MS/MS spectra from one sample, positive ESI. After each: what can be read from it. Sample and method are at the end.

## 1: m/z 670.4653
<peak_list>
<ion peak_mz="119.0852" RelativeIntensity="100" ion="C9H11+"/>
<ion peak_mz="165.0945" RelativeIntensity="12"/>
<ion peak_mz="340.3572" RelativeIntensity="34" ion="C22H46NO+"/>
<ion peak_mz="340.3829" RelativeIntensity="7"/>
<ion peak_mz="429.3822" RelativeIntensity="18"/>
<ion peak_mz="449.3322" RelativeIntensity="15"/>
<ion peak_mz="533.3472" RelativeIntensity="9" ion="C31H49O7+ loss of C9H15N"/>
<ion peak_mz="653.3885" RelativeIntensity="7"/>
<ion peak_mz="653.4249" RelativeIntensity="5"/>
<ion peak_mz="653.4442" RelativeIntensity="35" ion="C40H61O7+ loss of NH3"/>
</peak_list>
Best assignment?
Ion formula probably C40H64NO7+. A better scan would help confirm this. Estimated probability 0.54. tR 5.3 min.

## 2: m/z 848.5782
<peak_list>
<ion peak_mz="184.0726" RelativeIntensity="17"/>
<ion peak_mz="514.4589" RelativeIntensity="5"/>
<ion peak_mz="638.4505" RelativeIntensity="12"/>
<ion peak_mz="665.5094" RelativeIntensity="8"/>
<ion peak_mz="675.5411" RelativeIntensity="19"/>
<ion peak_mz="678.5043" RelativeIntensity="9"/>
<ion peak_mz="697.5241" RelativeIntensity="35"/>
<ion peak_mz="704.5672" RelativeIntensity="54"/>
<ion peak_mz="763.4875" RelativeIntensity="6" ion="C41H73NaO9P+ loss of C5H11N"/>
<ion peak_mz="789.5033" RelativeIntensity="15" ion="C43H75NaO9P+ loss of C3H9N"/>
<ion peak_mz="804.5548" RelativeIntensity="23"/>
<ion peak_mz="822.5600" RelativeIntensity="100"/>
<ion peak_mz="848.5762" RelativeIntensity="100" ion="C46H84NNaO9P+ precursor"/>
</peak_list>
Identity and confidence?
A weak lead: PC 38:4;O, C46H84NO9P, [M+Na]+. A better scan would help confirm this. Estimated probability 0.63. tR 5.4 min.

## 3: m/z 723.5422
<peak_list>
<ion peak_mz="540.4771" RelativeIntensity="18"/>
<ion peak_mz="664.4702" RelativeIntensity="25" ion="C36H68NNaO6P+ loss of C3H9N"/>
<ion peak_mz="723.5431" RelativeIntensity="100" ion="C39H77N2NaO6P+ precursor"/>
</peak_list>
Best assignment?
A weak lead: SM 34:2;O2, C39H77N2O6P, [M+Na]+. Estimated probability 0.56. tR 5.5 min.

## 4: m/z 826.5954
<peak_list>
<ion peak_mz="184.0729" RelativeIntensity="38" ion="C5H15NO4P+"/>
<ion peak_mz="355.0706" RelativeIntensity="4"/>
<ion peak_mz="371.1003" RelativeIntensity="6"/>
<ion peak_mz="689.5599" RelativeIntensity="14"/>
<ion peak_mz="727.5717" RelativeIntensity="16"/>
<ion peak_mz="754.5385" RelativeIntensity="40" ion="C42H77NO8P+ loss of C4H8O"/>
<ion peak_mz="776.2308" RelativeIntensity="15"/>
<ion peak_mz="776.5233" RelativeIntensity="10"/>
<ion peak_mz="776.5767" RelativeIntensity="4" ion="C42H83NO9P+ loss of C4H2"/>
<ion peak_mz="792.5896" RelativeIntensity="12"/>
<ion peak_mz="808.5854" RelativeIntensity="93" ion="C46H83NO8P+ loss of H2O"/>
<ion peak_mz="810.5975" RelativeIntensity="20"/>
<ion peak_mz="826.5947" RelativeIntensity="100" ion="C46H85NO9P+ precursor"/>
</peak_list>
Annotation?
Ion formula probably C46H85NO9P+. Estimated probability 0.51. tR 5.5 min.

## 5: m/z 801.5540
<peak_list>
<ion peak_mz="219.1736" RelativeIntensity="71" ion="C15H23O+"/>
<ion peak_mz="728.4622" RelativeIntensity="4" ion="C44H62N3O6+ loss of C4H11N"/>
<ion peak_mz="784.5256" RelativeIntensity="27" ion="C48H70N3O6+ loss of NH3"/>
<ion peak_mz="801.5496" RelativeIntensity="100" ion="C48H73N4O6+ precursor"/>
</peak_list>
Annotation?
Tentatively Irganox 3114, CC(C)(C)c1cc(Cn2c(=O)n(Cc3cc(C(C)(C)C)c(O)c(C(C)(C)C)c3)c(=O)n(Cc3cc(C(C)(C)C)c(O)c(C(C)(C)C)c3)c2=O)cc(C(C)(C)C)c1O (C48H69N3O6, [M+NH4]+). Likely class: Benzene and substituted derivatives. Estimated probability 0.66. tR 5.6 min.
Chance of each structure for C48H69N3O6 [M+NH4]+: Irganox 3114, CC(C)(C)c1cc(Cn2c(=O)n(Cc3cc(C(C)(C)C)c(O)c(C(C)(C)C)c3)c(=O)n(Cc3cc(C(C)(C)C)c(O)c(C(C)(C)C)c3)c2=O)cc(C(C)(C)C)c1O, p=0.66; none of these, p=0.34

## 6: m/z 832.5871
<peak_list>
<ion peak_mz="184.0728" RelativeIntensity="18" ion="C5H15NO4P+"/>
<ion peak_mz="820.5831" RelativeIntensity="14"/>
<ion peak_mz="832.5823" RelativeIntensity="100" ion="C48H83NO8P+ precursor"/>
</peak_list>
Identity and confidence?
Likely formula C48H82NO8P ([M+H]+, ion C48H83NO8P+). Likely class: Glycerophospholipids. Estimated probability 0.81. tR 6.5 min.

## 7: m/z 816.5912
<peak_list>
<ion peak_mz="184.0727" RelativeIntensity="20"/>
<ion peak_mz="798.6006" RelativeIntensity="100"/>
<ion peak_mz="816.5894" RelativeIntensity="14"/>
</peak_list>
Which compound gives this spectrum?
Ion formula probably C46H84NNaO7P+. This ion alone may not settle the call. Some main peaks are unassigned, so the spectrum may be mixed. tR 6.9 min.

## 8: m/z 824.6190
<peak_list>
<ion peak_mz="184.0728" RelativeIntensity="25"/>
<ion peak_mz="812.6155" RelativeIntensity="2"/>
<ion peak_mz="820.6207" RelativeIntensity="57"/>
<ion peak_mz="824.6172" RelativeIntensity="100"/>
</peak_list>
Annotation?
Ion formula probably C47H87NO8P+. A better scan would help confirm this. tR 7.3 min.

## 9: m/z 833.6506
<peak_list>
<ion peak_mz="184.0729" RelativeIntensity="14"/>
<ion peak_mz="650.5838" RelativeIntensity="12"/>
<ion peak_mz="774.5751" RelativeIntensity="19" ion="C44H82NNaO6P+ loss of C3H9N"/>
<ion peak_mz="788.6151" RelativeIntensity="39"/>
<ion peak_mz="833.6510" RelativeIntensity="100" ion="C47H91N2NaO6P+ precursor"/>
</peak_list>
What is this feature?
Likely formula C47H91N2O6P ([M+Na]+, ion C47H91N2NaO6P+). Likely class: Sphingolipids. Estimated probability 0.74. tR 7.6 min.

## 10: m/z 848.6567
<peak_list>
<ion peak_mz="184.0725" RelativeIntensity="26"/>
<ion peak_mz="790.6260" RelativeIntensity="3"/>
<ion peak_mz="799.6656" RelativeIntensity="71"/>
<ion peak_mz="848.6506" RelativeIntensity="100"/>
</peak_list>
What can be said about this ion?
Ion formula probably C50H91NO7P+. tR 8.1 min.

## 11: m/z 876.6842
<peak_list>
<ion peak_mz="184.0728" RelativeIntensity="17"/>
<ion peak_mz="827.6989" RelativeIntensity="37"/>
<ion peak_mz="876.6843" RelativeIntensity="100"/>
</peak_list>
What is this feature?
Ion formula probably C52H95NO7P+. A better scan would help confirm this. tR 8.2 min.

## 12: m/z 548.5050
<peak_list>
<ion peak_mz="107.0495" RelativeIntensity="9" ion="C7H7O+"/>
<ion peak_mz="149.0593" RelativeIntensity="38" ion="C9H9O2+"/>
<ion peak_mz="163.1109" RelativeIntensity="6" ion="C11H15O+"/>
<ion peak_mz="167.0697" RelativeIntensity="20" ion="C9H11O3+"/>
<ion peak_mz="419.3510" RelativeIntensity="84" ion="C27H47O3+ loss of C8H19N"/>
<ion peak_mz="475.4135" RelativeIntensity="100" ion="C31H55O3+ loss of C4H11N"/>
<ion peak_mz="531.4752" RelativeIntensity="12" ion="C35H63O3+ loss of NH3"/>
<ion peak_mz="548.5022" RelativeIntensity="65" ion="C35H66NO3+ precursor"/>
</peak_list>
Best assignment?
[M+NH4]+ of C35H62O3; probably Irganox 1076, CCCCCCCCCCCCCCCCCCOC(=O)CCc1cc(C(C)(C)C)c(O)c(C(C)(C)C)c1 or a near isomer. Likely class: Fatty Acyls. Estimated probability 0.77. tR 8.2 min.
Chance of each structure for C35H62O3 [M+NH4]+: Irganox 1076, CCCCCCCCCCCCCCCCCCOC(=O)CCc1cc(C(C)(C)C)c(O)c(C(C)(C)C)c1, p=0.77; octadecyl 3-(2,3-ditert-butyl-4-hydroxyphenyl)propanoate, CCCCCCCCCCCCCCCCCCOC(=O)CCc1ccc(O)c(C(C)(C)C)c1C(C)(C)C, p=0.03; none of these, p=0.20

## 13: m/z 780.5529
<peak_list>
<ion peak_mz="184.0721" RelativeIntensity="5"/>
<ion peak_mz="236.2366" RelativeIntensity="43" ion="C16H30N+"/>
<ion peak_mz="250.2513" RelativeIntensity="20"/>
<ion peak_mz="254.2460" RelativeIntensity="6" ion="C16H32NO+"/>
<ion peak_mz="264.2671" RelativeIntensity="4"/>
<ion peak_mz="478.3869" RelativeIntensity="7"/>
<ion peak_mz="572.5760" RelativeIntensity="11"/>
<ion peak_mz="590.5850" RelativeIntensity="100"/>
<ion peak_mz="597.4850" RelativeIntensity="7"/>
<ion peak_mz="608.5947" RelativeIntensity="21" ion="C39H78NO3+ loss of C3H2NaO5P"/>
<ion peak_mz="721.4800" RelativeIntensity="9" ion="C39H71NaO8P+ loss of C3H9N"/>
<ion peak_mz="780.5514" RelativeIntensity="89" ion="C42H80NNaO8P+ precursor"/>
</peak_list>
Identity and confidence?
Ion formula probably C42H80NNaO8P+. This spectrum alone may not be enough to confirm it. Estimated probability 0.53. tR 8.3 min.

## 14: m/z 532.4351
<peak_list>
<ion peak_mz="121.1012" RelativeIntensity="5" ion="C9H13+"/>
<ion peak_mz="137.0948" RelativeIntensity="15" ion="C9H13O+"/>
<ion peak_mz="143.0126" RelativeIntensity="59"/>
<ion peak_mz="149.0974" RelativeIntensity="7"/>
<ion peak_mz="165.0908" RelativeIntensity="42" ion="C10H13O2+"/>
<ion peak_mz="177.0869" RelativeIntensity="27"/>
<ion peak_mz="191.1018" RelativeIntensity="8"/>
<ion peak_mz="329.2191" RelativeIntensity="5"/>
<ion peak_mz="429.2254" RelativeIntensity="24"/>
<ion peak_mz="429.3737" RelativeIntensity="100" ion="C29H49O2+ loss of C4H9NO2"/>
<ion peak_mz="515.4039" RelativeIntensity="20"/>
<ion peak_mz="515.4205" RelativeIntensity="5"/>
</peak_list>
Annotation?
Ion formula probably C33H58NO4+. Estimated probability 0.73. tR 8.5 min.

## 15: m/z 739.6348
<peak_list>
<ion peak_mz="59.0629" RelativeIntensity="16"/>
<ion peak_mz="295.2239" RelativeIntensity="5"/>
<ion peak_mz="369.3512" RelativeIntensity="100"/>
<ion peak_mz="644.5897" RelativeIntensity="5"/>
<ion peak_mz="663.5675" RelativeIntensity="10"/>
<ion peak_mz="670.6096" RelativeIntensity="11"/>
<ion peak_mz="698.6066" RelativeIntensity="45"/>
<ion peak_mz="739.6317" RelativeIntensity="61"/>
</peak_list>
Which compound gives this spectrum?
Ranked ion formulas (unconfirmed): C47H83N2O4+ (84% of fragment height). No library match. tR 8.6 min.

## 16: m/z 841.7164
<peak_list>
<ion peak_mz="184.0723" RelativeIntensity="21" ion="C5H15NO4P+"/>
<ion peak_mz="369.3509" RelativeIntensity="69" ion="C27H45+"/>
<ion peak_mz="370.3577" RelativeIntensity="4"/>
<ion peak_mz="644.5948" RelativeIntensity="4" ion="C42H78NO3+ loss of C7H20NO3P"/>
<ion peak_mz="663.5709" RelativeIntensity="8"/>
<ion peak_mz="670.6108" RelativeIntensity="14"/>
<ion peak_mz="680.6686" RelativeIntensity="5" ion="C47H86NO+ loss of C2H12NO5P"/>
<ion peak_mz="698.6078" RelativeIntensity="46"/>
<ion peak_mz="739.6330" RelativeIntensity="100" ion="C45H88O5P+ loss of C4H10N2O"/>
<ion peak_mz="841.7147" RelativeIntensity="68" ion="C49H98N2O6P+ precursor"/>
</peak_list>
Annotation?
A weak lead: SM 44:2;O2, C49H97N2O6P, [M+H]+. Estimated probability 0.50. tR 8.6 min.

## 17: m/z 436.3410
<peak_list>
<ion peak_mz="57.0729" RelativeIntensity="15"/>
<ion peak_mz="121.0304" RelativeIntensity="20"/>
<ion peak_mz="149.0224" RelativeIntensity="100" ion="C8H5O3+"/>
<ion peak_mz="167.0284" RelativeIntensity="24"/>
<ion peak_mz="279.1580" RelativeIntensity="15" ion="C16H23O4+ loss of C10H23N"/>
<ion peak_mz="436.3430" RelativeIntensity="6" ion="C26H46NO4+ precursor"/>
</peak_list>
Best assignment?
Likely formula C26H42O4 ([M+NH4]+, ion C26H46NO4+). Likely class: Benzene and substituted derivatives. A better scan would help confirm this. Estimated probability 0.88. tR 8.6 min.

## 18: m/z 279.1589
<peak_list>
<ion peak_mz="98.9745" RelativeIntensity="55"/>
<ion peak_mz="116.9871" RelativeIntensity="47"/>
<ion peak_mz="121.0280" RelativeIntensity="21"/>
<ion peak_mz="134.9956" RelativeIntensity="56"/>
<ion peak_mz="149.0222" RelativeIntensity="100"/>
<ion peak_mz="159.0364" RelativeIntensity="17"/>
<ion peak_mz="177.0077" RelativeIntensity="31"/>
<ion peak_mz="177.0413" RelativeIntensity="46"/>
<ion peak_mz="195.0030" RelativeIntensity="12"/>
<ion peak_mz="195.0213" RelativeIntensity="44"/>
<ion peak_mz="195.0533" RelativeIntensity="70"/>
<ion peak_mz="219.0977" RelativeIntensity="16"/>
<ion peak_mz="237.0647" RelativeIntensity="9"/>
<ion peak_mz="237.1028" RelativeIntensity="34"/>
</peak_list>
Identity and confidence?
Likely formula C16H22O4 ([M+H]+, ion C16H23O4+). Some main peaks are unassigned, so the spectrum may be mixed. tR 8.7 min.

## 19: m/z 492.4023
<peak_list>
<ion peak_mz="102.1282" RelativeIntensity="10"/>
<ion peak_mz="149.0228" RelativeIntensity="100" ion="C8H5O3+"/>
<ion peak_mz="167.0337" RelativeIntensity="18" ion="C8H7O4+"/>
<ion peak_mz="191.0687" RelativeIntensity="8" ion="C11H11O3+"/>
<ion peak_mz="209.0796" RelativeIntensity="7" ion="C11H13O4+"/>
<ion peak_mz="279.1595" RelativeIntensity="9" ion="C16H23O4+"/>
<ion peak_mz="391.2851" RelativeIntensity="26" ion="C24H39O4+ loss of C6H15N"/>
<ion peak_mz="413.2647" RelativeIntensity="43"/>
<ion peak_mz="492.4060" RelativeIntensity="5" ion="C30H54NO4+ precursor"/>
</peak_list>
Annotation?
Ion formula probably C30H54NO4+. A better scan would help confirm this. Estimated probability 0.71. tR 8.8 min.

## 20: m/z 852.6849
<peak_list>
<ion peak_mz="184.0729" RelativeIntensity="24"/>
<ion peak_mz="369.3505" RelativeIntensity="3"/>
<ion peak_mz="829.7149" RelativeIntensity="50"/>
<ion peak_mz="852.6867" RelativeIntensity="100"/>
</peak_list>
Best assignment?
Ion formula probably C50H95NO7P+. A better scan would help confirm this. tR 8.8 min.

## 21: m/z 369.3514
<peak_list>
<ion peak_mz="119.0823" RelativeIntensity="8"/>
<ion peak_mz="123.1177" RelativeIntensity="19" ion="C9H15+"/>
<ion peak_mz="133.1029" RelativeIntensity="12"/>
<ion peak_mz="135.1180" RelativeIntensity="24"/>
<ion peak_mz="147.1158" RelativeIntensity="28" ion="C11H15+"/>
<ion peak_mz="149.0233" RelativeIntensity="44"/>
<ion peak_mz="149.1315" RelativeIntensity="16" ion="C11H17+"/>
<ion peak_mz="159.1154" RelativeIntensity="10" ion="C12H15+"/>
<ion peak_mz="161.1321" RelativeIntensity="19" ion="C12H17+"/>
<ion peak_mz="175.1445" RelativeIntensity="15"/>
<ion peak_mz="187.1468" RelativeIntensity="15" ion="C14H19+ loss of C13H26"/>
<ion peak_mz="201.1632" RelativeIntensity="10" ion="C15H21+ loss of C12H24"/>
<ion peak_mz="203.1805" RelativeIntensity="16" ion="C15H23+ loss of C12H22"/>
<ion peak_mz="369.3500" RelativeIntensity="100" ion="C27H45+ precursor"/>
</peak_list>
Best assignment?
Composition C27H45+; not identified further. Likely class: Steroids and steroid derivatives. Estimated probability 0.93. tR 8.8 min.

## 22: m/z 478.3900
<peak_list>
<ion peak_mz="88.1124" RelativeIntensity="100" ion="C5H14N+"/>
<ion peak_mz="149.0238" RelativeIntensity="23" ion="C8H5O3+"/>
<ion peak_mz="165.0875" RelativeIntensity="7"/>
<ion peak_mz="391.2850" RelativeIntensity="6" ion="C24H39O4+ loss of C5H13N"/>
<ion peak_mz="429.3724" RelativeIntensity="12"/>
<ion peak_mz="436.3360" RelativeIntensity="7"/>
<ion peak_mz="478.3952" RelativeIntensity="9"/>
</peak_list>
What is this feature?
Ion formula probably C29H52NO4+. A better scan would help confirm this. Estimated probability 0.75. tR 8.9 min.

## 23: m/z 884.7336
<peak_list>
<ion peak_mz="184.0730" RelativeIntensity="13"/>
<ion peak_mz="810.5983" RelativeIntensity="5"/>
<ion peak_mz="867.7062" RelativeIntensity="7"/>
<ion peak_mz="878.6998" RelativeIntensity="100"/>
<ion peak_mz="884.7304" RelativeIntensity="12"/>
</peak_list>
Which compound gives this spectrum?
Composition C55H98NO7+; not identified further. A better scan would help confirm this. Some main peaks are unassigned, so the spectrum may be mixed. tR 9.0 min.

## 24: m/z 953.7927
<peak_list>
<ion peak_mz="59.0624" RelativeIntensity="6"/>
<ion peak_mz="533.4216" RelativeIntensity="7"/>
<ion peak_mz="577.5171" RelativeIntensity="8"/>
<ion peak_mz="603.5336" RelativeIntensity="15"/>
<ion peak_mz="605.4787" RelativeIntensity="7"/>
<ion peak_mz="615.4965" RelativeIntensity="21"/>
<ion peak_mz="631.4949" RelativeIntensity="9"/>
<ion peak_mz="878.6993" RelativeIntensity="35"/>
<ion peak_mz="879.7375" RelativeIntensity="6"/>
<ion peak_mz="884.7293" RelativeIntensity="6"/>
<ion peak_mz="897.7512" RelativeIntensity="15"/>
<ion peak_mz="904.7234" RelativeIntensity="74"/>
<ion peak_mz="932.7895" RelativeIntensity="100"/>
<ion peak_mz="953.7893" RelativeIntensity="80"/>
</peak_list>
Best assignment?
Ion formula probably C59H105N2O7+. This ion alone may not settle the call. tR 9.0 min.

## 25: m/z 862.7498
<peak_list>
<ion peak_mz="184.0729" RelativeIntensity="11"/>
<ion peak_mz="261.2207" RelativeIntensity="8" ion="C18H29O+"/>
<ion peak_mz="545.4564" RelativeIntensity="10" ion="C35H61O4+"/>
<ion peak_mz="549.4885" RelativeIntensity="19" ion="C35H65O4+"/>
<ion peak_mz="571.4716" RelativeIntensity="7"/>
<ion peak_mz="573.4877" RelativeIntensity="5" ion="C37H65O4+"/>
<ion peak_mz="599.5042" RelativeIntensity="14"/>
<ion peak_mz="709.5553" RelativeIntensity="6"/>
<ion peak_mz="809.7003" RelativeIntensity="6" ion="C53H93O5+ loss of 2 H2O + NH3"/>
<ion peak_mz="827.7130" RelativeIntensity="100" ion="C53H95O6+ loss of H2O + NH3"/>
<ion peak_mz="829.7141" RelativeIntensity="49"/>
<ion peak_mz="854.7013" RelativeIntensity="83"/>
<ion peak_mz="862.7491" RelativeIntensity="47" ion="C53H100NO7+ precursor"/>
</peak_list>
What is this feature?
Composition C53H100NO7+; not identified further. A better scan would help confirm this. Estimated probability 0.91. tR 9.0 min.

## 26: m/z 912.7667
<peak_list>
<ion peak_mz="573.4857" RelativeIntensity="5" ion="C37H65O4+"/>
<ion peak_mz="575.5016" RelativeIntensity="11" ion="C37H67O4+"/>
<ion peak_mz="595.4725" RelativeIntensity="6" ion="C39H63O4+"/>
<ion peak_mz="597.4854" RelativeIntensity="7" ion="C39H65O4+"/>
<ion peak_mz="599.5020" RelativeIntensity="5" ion="C39H67O4+"/>
<ion peak_mz="601.5198" RelativeIntensity="5" ion="C39H69O4+"/>
<ion peak_mz="827.7164" RelativeIntensity="5" ion="C53H95O6+ loss of C4H7NO"/>
<ion peak_mz="875.7119" RelativeIntensity="8"/>
<ion peak_mz="876.7144" RelativeIntensity="12"/>
<ion peak_mz="877.7294" RelativeIntensity="100" ion="C57H97O6+ loss of H2O + NH3"/>
<ion peak_mz="893.7212" RelativeIntensity="21"/>
<ion peak_mz="894.7278" RelativeIntensity="7"/>
<ion peak_mz="910.7280" RelativeIntensity="23"/>
<ion peak_mz="912.7607" RelativeIntensity="89" ion="C57H102NO7+ precursor"/>
</peak_list>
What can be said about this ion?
Ion formula probably C57H102NO7+. tR 9.0 min.

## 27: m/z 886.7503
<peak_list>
<ion peak_mz="184.0730" RelativeIntensity="18"/>
<ion peak_mz="549.4868" RelativeIntensity="20" ion="C35H65O4+"/>
<ion peak_mz="575.5020" RelativeIntensity="8" ion="C37H67O4+"/>
<ion peak_mz="589.4810" RelativeIntensity="15" ion="C37H65O5+"/>
<ion peak_mz="595.4704" RelativeIntensity="4"/>
<ion peak_mz="599.5047" RelativeIntensity="4" ion="C39H67O4+"/>
<ion peak_mz="646.6494" RelativeIntensity="12" ion="C43H84NO2+"/>
<ion peak_mz="686.5558" RelativeIntensity="8"/>
<ion peak_mz="686.6398" RelativeIntensity="27" ion="C45H84NO3+"/>
<ion peak_mz="721.6187" RelativeIntensity="10"/>
<ion peak_mz="758.5696" RelativeIntensity="100"/>
<ion peak_mz="851.7111" RelativeIntensity="57" ion="C55H95O6+ loss of H2O + NH3"/>
<ion peak_mz="869.7168" RelativeIntensity="8" ion="C55H97O7+ loss of NH3"/>
<ion peak_mz="886.7494" RelativeIntensity="73" ion="C55H100NO7+ precursor"/>
</peak_list>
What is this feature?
Composition C55H100NO7+; not identified further. Likely class: Glycerolipids. A better scan would help confirm this. Estimated probability 0.91. tR 9.1 min.

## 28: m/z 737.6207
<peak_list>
<ion peak_mz="59.0624" RelativeIntensity="6"/>
<ion peak_mz="88.1131" RelativeIntensity="6" ion="C5H14N+"/>
<ion peak_mz="367.3343" RelativeIntensity="16"/>
<ion peak_mz="369.3510" RelativeIntensity="100" ion="C27H45+"/>
<ion peak_mz="645.5592" RelativeIntensity="27"/>
<ion peak_mz="663.4496" RelativeIntensity="7"/>
<ion peak_mz="674.6415" RelativeIntensity="25"/>
<ion peak_mz="680.6129" RelativeIntensity="14"/>
<ion peak_mz="722.5012" RelativeIntensity="5"/>
<ion peak_mz="722.6265" RelativeIntensity="51"/>
<ion peak_mz="722.7072" RelativeIntensity="20"/>
<ion peak_mz="737.6182" RelativeIntensity="25" ion="C47H81N2O4+ precursor"/>
</peak_list>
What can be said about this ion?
Ion formula probably C47H81N2O4+. This ion alone may not settle the call. Estimated probability 0.71. tR 9.1 min.

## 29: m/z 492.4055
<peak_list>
<ion peak_mz="102.1277" RelativeIntensity="14" ion="C6H16N+"/>
<ion peak_mz="149.0226" RelativeIntensity="100" ion="C8H5O3+"/>
<ion peak_mz="167.0327" RelativeIntensity="11" ion="C8H7O4+"/>
<ion peak_mz="279.1590" RelativeIntensity="5" ion="C16H23O4+"/>
<ion peak_mz="391.2828" RelativeIntensity="10" ion="C24H39O4+ loss of C6H15N"/>
</peak_list>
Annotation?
Ion formula probably C30H54NO4+. A better scan would help confirm this. Estimated probability 0.84. tR 9.2 min.

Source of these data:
Species: Homo sapiens
Sample metadata: material: plasma
Title: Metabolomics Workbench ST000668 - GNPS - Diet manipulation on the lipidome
